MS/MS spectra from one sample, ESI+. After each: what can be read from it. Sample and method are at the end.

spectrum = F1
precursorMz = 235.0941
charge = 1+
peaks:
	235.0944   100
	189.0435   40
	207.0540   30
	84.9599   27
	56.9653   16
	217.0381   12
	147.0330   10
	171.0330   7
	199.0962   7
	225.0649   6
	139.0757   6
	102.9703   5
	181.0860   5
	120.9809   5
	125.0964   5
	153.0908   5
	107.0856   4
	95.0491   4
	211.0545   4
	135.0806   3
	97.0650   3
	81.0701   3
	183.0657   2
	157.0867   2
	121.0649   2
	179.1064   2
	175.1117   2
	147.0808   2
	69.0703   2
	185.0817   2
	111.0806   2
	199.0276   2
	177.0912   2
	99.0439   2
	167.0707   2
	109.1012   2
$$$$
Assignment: Tentative composition C11H16NaO4+. This scan alone may not settle the call. Much of the strong signal is not assigned to this ion. It comes off at 1.6 min.

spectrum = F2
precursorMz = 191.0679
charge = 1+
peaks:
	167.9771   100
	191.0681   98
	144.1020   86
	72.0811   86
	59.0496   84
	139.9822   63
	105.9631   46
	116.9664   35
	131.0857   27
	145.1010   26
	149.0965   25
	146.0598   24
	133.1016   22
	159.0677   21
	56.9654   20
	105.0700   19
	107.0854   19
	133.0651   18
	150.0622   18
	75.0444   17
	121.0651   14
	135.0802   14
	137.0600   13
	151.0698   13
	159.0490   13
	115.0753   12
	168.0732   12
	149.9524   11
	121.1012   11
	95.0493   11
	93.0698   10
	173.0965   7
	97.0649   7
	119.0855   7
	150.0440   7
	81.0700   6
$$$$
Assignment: Tentative composition C9H12NaO3+. This scan alone may not settle the call. Much of the strong signal is not assigned to this ion. It comes off at 1.6 min.

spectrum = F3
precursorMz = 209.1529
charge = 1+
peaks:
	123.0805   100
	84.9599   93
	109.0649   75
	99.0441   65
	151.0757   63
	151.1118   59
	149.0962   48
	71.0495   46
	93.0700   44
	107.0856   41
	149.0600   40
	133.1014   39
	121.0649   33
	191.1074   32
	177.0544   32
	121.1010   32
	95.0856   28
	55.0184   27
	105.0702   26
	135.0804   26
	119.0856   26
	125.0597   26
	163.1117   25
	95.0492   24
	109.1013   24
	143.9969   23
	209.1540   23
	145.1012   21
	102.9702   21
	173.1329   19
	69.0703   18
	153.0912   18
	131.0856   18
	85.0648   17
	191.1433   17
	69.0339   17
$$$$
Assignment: Likely formula C13H20O2 ([M+H]+, ion C13H21O2+). Confidence 0.78. It comes off at 1.6 min.
Annotated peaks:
55.0184 C3H3O+
69.0339 C4H5O+
69.0703 C5H9+
71.0495 C4H7O+
85.0648 C5H9O+
93.0700 C7H9+
95.0492 C6H7O+
95.0856 C7H11+
99.0441 C5H7O2+
105.0702 C8H9+
107.0856 C8H11+
109.0649 C7H9O+
109.1013 C8H13+
119.0856 C9H11+ (loss of C4H10O2)
121.0649 C8H9O+ (loss of C5H12O)
121.1010 C9H13+ (loss of C4H8O2)
125.0597 C7H9O2+ (loss of C6H12)
131.0856 C10H11+ (loss of C3H10O2)
133.1014 C10H13+ (loss of C3H8O2)
135.0804 C9H11O+ (loss of C4H10O)
145.1012 C11H13+ (loss of C2H8O2)
149.0962 C10H13O+ (loss of C3H8O)
151.0757 C9H11O2+ (loss of C4H10)
151.1118 C10H15O+ (loss of C3H6O)
153.0912 C9H13O2+ (loss of C4H8)
163.1117 C11H15O+ (loss of C2H6O)
173.1329 C13H17+ (loss of 2 H2O)
191.1433 C13H19O+ (loss of H2O)
209.1540 C13H21O2+ precursor

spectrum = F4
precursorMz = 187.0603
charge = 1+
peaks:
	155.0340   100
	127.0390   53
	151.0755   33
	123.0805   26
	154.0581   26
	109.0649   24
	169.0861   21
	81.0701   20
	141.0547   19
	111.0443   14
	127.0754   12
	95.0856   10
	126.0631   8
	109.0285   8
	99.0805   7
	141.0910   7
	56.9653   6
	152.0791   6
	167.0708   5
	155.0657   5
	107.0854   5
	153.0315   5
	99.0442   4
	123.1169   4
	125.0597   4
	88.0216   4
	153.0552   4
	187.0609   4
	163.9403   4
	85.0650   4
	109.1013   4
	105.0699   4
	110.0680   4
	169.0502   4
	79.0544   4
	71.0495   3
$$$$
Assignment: Likely formula C8H10O5 ([M+H]+, ion C8H11O5+). Confidence 0.80. It comes off at 1.6 min.
Annotated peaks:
81.0701 C6H9+
99.0442 C5H7O2+ (loss of C3H4O3)
99.0805 C6H11O+ (loss of C2O4)
109.0285 C6H5O2+ (loss of C2H6O3)
109.0649 C7H9O+ (loss of CH2O4)
111.0443 C6H7O2+ (loss of C2H4O3)
125.0597 C7H9O2+ (loss of CH2O3)
127.0390 C6H7O3+ (loss of C2H4O2)
141.0547 C7H9O3+ (loss of CH2O2)
155.0340 C7H7O4+ (loss of CH4O)
187.0609 C8H11O5+ precursor
Structure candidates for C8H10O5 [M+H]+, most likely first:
methyl 2-(3-methoxy-5-oxo-2H-furan-2-yl)acetate, COC(=O)CC1OC(=O)C=C1OC (0.18)
not listed (0.82)

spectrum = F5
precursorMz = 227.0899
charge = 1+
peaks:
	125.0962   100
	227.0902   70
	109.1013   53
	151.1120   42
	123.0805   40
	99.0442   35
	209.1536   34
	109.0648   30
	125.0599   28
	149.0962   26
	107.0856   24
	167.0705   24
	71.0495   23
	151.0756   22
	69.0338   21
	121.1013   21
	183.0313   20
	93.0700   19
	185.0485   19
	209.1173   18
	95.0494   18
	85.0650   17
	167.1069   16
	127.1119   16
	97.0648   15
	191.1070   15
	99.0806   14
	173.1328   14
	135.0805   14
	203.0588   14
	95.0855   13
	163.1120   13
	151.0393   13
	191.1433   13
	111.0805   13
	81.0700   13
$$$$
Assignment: Likely formula C11H14O5 ([M+H]+, ion C11H15O5+). This scan alone may not settle the call. Confidence 0.71. It comes off at 1.6 min.
Annotated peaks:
69.0338 C4H5O+
71.0495 C4H7O+
81.0700 C6H9+
85.0650 C5H9O+
93.0700 C7H9+
95.0494 C6H7O+
95.0855 C7H11+
97.0648 C6H9O+
99.0442 C5H7O2+
99.0806 C6H11O+
107.0856 C8H11+
109.0648 C7H9O+
109.1013 C8H13+
111.0805 C7H11O+
121.1013 C9H13+
125.0599 C7H9O2+
125.0962 C8H13O+
127.1119 C8H15O+ (loss of C3O4)
135.0805 C9H11O+ (loss of C2H4O4)
149.0962 C10H13O+ (loss of CH2O4)
151.0393 C8H7O3+ (loss of C3H8O2)
151.0756 C9H11O2+ (loss of C2H4O3)
167.0705 C9H11O3+ (loss of C2H4O2)
227.0902 C11H15O5+ precursor
Structure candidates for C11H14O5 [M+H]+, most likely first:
COc1cc(C(=O)CCO)cc(OC)c1O (0.17)
3-hydroxy-1-(2-hydroxy-4,5-dimethoxyphenyl)propan-1-one, COc1cc(O)c(C(=O)CCO)cc1OC (0.16)
3-hydroxy-1-(2-hydroxy-4,6-dimethoxyphenyl)propan-1-one, COc1cc(O)c(C(=O)CCO)c(OC)c1 (0.04)
3-hydroxy-1-(3-hydroxy-4,5-dimethoxyphenyl)propan-1-one, COc1cc(C(=O)CCO)cc(O)c1OC (0.03)
not listed (0.60)

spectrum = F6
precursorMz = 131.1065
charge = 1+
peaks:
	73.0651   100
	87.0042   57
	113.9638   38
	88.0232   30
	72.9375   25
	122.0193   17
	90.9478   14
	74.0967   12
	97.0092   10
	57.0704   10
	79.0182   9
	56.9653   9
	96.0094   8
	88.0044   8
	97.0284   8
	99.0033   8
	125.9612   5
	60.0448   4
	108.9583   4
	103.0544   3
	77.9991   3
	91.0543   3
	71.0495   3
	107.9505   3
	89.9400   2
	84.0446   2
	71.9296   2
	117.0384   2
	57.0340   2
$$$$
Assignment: Ion formula C7H15O2+; adduct and structure open. This scan alone may not settle the call. Much of the strong signal is not assigned to this ion. It comes off at 1.6 min.

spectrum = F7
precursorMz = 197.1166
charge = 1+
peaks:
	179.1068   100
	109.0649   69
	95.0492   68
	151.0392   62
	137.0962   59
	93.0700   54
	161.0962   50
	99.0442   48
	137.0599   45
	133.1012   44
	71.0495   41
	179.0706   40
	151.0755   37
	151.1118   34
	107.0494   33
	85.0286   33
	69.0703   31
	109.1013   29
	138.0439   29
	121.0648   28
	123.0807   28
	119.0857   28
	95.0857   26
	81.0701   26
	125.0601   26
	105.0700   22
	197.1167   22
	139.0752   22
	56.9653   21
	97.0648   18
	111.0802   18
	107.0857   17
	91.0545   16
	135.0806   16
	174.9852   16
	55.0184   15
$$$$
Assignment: Losses from the precursor: H2O to 179.1068, 2 H2O to 161.0962, C2H4O2 to 137.0962, CH2O2 + H2O to 133.1012. Low-mass fragments fit 133.1012 C10H13+, 125.0601 C7H9O2+, 119.0857 C9H11+, 109.1013 C8H13+, 107.0857 C8H11+, 107.0494 C7H7O+, 105.0700 C8H9+, 95.0857 C7H11+, 93.0700 C7H9+, 91.0545 C7H7+, 85.0286 C4H5O2+, 81.0701 C6H9+, 71.0495 C4H7O+, 69.0703 C5H9+, 55.0184 C3H3O+. It comes off at 1.6 min.

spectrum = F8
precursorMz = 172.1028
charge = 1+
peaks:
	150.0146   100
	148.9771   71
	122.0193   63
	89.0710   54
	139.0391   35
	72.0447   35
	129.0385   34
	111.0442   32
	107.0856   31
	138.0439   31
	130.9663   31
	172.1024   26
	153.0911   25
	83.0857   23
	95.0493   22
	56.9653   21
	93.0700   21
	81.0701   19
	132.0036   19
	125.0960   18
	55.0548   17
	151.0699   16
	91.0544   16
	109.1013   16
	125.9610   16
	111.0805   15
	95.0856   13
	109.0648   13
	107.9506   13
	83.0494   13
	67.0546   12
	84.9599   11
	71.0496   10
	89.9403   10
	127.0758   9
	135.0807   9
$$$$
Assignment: Low-mass fragments fit 109.1013 C8H13+, 95.0856 C7H11+. It comes off at 1.6 min.

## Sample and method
Sample origin: Homo sapiens
Instrument: Q Exactive
Study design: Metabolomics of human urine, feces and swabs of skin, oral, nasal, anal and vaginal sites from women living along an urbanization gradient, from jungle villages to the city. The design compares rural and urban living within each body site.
Extract: ethanol-water (9:1)
Material: vagina
Clinical group: healthy
Method: C18 positive ESI, Q Exactive
Study: Amerindians UrbanizationGradient
